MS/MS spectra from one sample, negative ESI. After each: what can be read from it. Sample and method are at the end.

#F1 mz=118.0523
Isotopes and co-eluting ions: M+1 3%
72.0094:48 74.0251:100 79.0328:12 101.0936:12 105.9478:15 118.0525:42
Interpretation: Small ions: 74.0251 C2H4NO2-, 72.0094 C2H2NO2-. Often a marker: 74.0251 (glycinate); isomers are possible. Formula: undetermined. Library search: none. RT 883 s. CE 53.

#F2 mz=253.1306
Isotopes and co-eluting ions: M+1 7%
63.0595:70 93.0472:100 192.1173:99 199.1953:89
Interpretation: Tentative composition C11H17N4O3-. This scan alone may not settle the call. Some main peaks are unassigned, so the spectrum may be mixed. RT 893 s. CE 53.

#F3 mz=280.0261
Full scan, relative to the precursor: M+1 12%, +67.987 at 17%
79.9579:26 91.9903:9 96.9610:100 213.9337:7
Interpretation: Reads as inorganic or metal-containing ion. RT 899 s. CE 53.

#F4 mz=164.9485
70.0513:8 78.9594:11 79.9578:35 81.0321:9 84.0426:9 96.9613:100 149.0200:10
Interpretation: Reads as inorganic or metal-containing ion. RT 899 s. CE 53.

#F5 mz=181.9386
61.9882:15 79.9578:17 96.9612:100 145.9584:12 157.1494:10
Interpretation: Reads as inorganic or metal-containing ion. RT 912 s. CE 53.

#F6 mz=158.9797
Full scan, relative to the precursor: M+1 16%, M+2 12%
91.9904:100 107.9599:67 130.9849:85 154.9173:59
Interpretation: Reads as inorganic or metal-containing ion. RT 912 s. CE 53.

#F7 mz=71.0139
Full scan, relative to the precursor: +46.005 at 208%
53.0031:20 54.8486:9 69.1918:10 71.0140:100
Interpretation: Tentative composition C3H3O2-. Possibly formed in the source. RT 925 s. CE 53.
Assigned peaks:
  71.0140 C3H3O2- (precursor)
  53.0031 C3HO- loss of H2O

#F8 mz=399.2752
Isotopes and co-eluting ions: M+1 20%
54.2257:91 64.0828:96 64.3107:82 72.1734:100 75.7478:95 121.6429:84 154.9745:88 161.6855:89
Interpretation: Tentative composition C22H39O6-. This scan alone may not settle the call. Some main peaks are unassigned, so the spectrum may be mixed. RT 931 s. CE 53.

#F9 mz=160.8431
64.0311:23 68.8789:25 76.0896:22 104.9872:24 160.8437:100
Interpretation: Reads as inorganic or metal-containing ion. This scan alone may not settle the call. RT 940 s. CE 53.

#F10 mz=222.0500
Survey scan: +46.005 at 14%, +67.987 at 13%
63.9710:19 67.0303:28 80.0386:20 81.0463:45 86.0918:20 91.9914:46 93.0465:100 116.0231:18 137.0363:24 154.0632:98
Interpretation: Small ions: 81.0463 C4H5N2-, 67.0303 C3H3N2-. Formula: undetermined. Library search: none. RT 966 s. CE 53.

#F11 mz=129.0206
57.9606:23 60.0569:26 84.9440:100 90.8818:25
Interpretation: Reads as inorganic or metal-containing ion. The spectrum may be mixed. RT 973 s. CE 53.

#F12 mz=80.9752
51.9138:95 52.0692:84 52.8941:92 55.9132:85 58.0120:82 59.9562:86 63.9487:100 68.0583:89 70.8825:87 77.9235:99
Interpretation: Reads as inorganic or metal-containing ion. RT 975 s. CE 53.

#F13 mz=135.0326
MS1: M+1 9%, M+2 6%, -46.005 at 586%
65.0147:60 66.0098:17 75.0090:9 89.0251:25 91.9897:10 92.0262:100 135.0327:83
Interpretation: Mass differences fit HNCO to 92.0262. Formula: undetermined. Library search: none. RT 982 s. CE 53.

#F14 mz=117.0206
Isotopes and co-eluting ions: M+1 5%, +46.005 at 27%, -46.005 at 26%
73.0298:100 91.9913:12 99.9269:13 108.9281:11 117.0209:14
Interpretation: Tentative composition C5HN4-. This ion alone may not settle the call. RT 985 s. CE 53.

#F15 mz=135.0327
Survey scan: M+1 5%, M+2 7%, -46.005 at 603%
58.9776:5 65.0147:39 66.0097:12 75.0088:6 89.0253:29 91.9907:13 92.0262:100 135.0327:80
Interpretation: Mass differences fit HNCO to 92.0262. Formula: undetermined. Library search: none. RT 1007 s. CE 53.

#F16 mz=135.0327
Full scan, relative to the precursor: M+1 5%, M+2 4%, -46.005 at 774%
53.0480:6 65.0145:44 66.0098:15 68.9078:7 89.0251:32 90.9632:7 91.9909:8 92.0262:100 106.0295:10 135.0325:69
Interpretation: Mass differences fit HNCO to 92.0262. Small ions: 106.0295 C6H4NO-. Formula: undetermined. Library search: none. RT 1104 s. CE 53.

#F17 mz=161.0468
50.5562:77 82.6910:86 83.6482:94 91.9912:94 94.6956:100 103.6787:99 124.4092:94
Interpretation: Tentative composition C7H5N4O-. This ion alone may not settle the call. The spectrum may be mixed. RT 1107 s. CE 53.

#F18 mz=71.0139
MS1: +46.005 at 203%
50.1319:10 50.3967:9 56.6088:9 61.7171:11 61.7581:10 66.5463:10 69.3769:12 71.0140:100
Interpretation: Tentative composition C3H3O2-. This scan alone may not settle the call. RT 1162 s. CE 53.

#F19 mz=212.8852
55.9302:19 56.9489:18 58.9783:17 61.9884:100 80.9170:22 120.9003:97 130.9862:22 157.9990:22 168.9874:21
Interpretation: Reads as inorganic or metal-containing ion. RT 1191 s. CE 53.

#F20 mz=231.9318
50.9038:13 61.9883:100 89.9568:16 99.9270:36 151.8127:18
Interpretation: Reads as inorganic or metal-containing ion. RT 1197 s. CE 53.

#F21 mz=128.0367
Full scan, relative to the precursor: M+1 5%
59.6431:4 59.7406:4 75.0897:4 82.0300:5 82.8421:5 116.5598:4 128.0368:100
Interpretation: Tentative composition C5H6NO3-. RT 1216 s. CE 53.

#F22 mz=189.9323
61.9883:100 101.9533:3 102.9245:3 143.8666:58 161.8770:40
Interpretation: Reads as inorganic or metal-containing ion. The spectrum may be mixed. RT 1223 s. CE 53.

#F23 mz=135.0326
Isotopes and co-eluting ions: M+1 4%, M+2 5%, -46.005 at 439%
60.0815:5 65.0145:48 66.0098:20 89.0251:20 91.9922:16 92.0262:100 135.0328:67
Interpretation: Mass differences fit HNCO to 92.0262. Formula: undetermined. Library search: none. RT 1255 s. CE 53.

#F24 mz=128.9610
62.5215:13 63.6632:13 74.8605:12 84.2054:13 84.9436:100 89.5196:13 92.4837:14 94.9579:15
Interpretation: Reads as inorganic or metal-containing ion. This scan alone may not settle the call. The spectrum may be mixed. RT 1265 s. CE 53.

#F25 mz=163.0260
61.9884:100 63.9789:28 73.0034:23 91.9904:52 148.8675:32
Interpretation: Tentative composition C6H3N4O2-. The spectrum may be mixed. RT 1265 s. CE 53.

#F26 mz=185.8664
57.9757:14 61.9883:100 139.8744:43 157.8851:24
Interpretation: Reads as inorganic or metal-containing ion. This scan alone may not settle the call. RT 1268 s. CE 53.

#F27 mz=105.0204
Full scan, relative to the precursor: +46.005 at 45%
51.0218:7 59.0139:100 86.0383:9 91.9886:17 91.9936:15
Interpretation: Mass differences fit CH2O2 to 59.0139. Small ions: 59.0139 C2H3O2-. Formula: undetermined. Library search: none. RT 1306 s. CE 53.

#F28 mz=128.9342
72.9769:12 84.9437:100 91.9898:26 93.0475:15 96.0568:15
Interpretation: Mass differences fit CO2 to 84.9437. Formula: undetermined. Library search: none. The spectrum may be mixed. RT 1310 s. CE 53.

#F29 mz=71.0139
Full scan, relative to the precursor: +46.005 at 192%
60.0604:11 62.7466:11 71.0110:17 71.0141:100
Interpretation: Composition C3H3O2-; not identified further. This scan alone may not settle the call. RT 1313 s. CE 53.

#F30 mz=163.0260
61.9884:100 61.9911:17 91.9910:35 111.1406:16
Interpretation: Tentative composition C6H3N4O2-. The spectrum may be mixed. RT 1316 s. CE 53.

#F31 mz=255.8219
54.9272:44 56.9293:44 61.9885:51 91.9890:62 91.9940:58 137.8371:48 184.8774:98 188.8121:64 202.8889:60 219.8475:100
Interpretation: Reads as inorganic or metal-containing ion. RT 1339 s. CE 53.

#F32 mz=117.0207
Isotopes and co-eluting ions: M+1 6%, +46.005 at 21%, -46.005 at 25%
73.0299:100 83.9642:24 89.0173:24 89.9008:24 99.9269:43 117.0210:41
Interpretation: Mass differences fit CO2 to 73.0299. Small ions: 73.0299 C3H5O2-. Formula: undetermined. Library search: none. RT 1341 s. CE 53.

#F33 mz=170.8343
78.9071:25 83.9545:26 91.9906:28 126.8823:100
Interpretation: Reads as inorganic or metal-containing ion. RT 1345 s. CE 53.

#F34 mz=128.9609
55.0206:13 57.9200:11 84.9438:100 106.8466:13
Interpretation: Reads as inorganic or metal-containing ion. The spectrum may be mixed. RT 1348 s. CE 53.

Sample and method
Organism: Mus musculus
Mass spectrometer: Thermo Q Exactive Orbitrap
Study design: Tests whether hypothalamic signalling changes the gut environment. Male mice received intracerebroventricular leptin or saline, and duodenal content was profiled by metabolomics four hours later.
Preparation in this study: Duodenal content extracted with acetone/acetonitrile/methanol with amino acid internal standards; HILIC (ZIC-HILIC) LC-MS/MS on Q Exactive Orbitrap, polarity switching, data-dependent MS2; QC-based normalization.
Material: duodenum intestinal content
Time: 4 h after injection
Treatment: intracerebroventricular leptin
Dose: 3 µg per mouse
Dataset: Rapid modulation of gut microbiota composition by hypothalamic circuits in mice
